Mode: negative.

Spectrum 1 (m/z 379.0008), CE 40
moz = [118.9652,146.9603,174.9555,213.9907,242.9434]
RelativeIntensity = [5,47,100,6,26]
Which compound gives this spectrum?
Likely inorganic or metal-containing ion. Confidence 0.80. The spectrum may be mixed. tR 462 s.

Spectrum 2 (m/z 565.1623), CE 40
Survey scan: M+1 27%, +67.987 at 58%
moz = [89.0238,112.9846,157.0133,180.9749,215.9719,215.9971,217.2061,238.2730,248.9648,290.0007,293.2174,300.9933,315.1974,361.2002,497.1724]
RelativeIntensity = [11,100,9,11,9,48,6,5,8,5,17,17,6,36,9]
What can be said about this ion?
Unassigned. tR 454 s.

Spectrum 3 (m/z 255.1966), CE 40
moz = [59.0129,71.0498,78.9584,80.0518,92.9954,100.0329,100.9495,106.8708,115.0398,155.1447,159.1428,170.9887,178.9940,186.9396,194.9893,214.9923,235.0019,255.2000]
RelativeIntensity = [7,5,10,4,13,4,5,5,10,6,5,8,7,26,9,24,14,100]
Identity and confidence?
Unknown. The spectrum may be mixed. tR 460 s.

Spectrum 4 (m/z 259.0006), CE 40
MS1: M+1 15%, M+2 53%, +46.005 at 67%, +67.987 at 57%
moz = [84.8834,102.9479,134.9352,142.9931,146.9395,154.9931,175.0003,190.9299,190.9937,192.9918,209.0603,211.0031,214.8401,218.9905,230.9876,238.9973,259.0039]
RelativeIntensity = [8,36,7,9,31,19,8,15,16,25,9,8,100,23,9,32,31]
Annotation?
Reads as copper adduct ion (CuC6H11N3O3Na-). Confidence 0.67. tR 463 s.

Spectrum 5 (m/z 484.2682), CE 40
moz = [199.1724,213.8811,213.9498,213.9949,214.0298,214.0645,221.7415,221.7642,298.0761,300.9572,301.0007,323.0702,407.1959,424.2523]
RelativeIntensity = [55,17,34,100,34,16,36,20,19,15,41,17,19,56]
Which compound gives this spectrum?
Tentative composition C21H43NO9P-. Some main peaks are unassigned, so the spectrum may be mixed. tR 462 s.

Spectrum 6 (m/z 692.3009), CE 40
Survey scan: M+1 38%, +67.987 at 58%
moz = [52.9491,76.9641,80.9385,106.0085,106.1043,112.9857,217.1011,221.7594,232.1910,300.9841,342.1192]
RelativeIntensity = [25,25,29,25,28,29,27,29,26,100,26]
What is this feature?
Candidate ion formulas, none certain: C40H45F3NO4S- (58% of fragment height). tR 455 s.

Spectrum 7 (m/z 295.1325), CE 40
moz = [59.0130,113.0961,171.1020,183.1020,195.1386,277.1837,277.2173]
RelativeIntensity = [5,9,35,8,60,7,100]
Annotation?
No confident match or formula. The spectrum may be mixed. tR 472 s.

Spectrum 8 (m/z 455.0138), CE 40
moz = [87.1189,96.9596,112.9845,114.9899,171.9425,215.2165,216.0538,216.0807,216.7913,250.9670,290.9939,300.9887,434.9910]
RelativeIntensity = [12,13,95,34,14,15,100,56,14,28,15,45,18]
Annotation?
Likely inorganic or metal-containing ion. A better scan would help confirm this. Confidence 0.78. The spectrum may be mixed. tR 457 s.

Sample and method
Organism: Triticum aestivum
Instrument: Thermo Q Exactive HF-X Orbitrap
Material: grain
Strain: Zhoumai 22
Method: negative polarity, C18
Extract: 80% methanol
Sample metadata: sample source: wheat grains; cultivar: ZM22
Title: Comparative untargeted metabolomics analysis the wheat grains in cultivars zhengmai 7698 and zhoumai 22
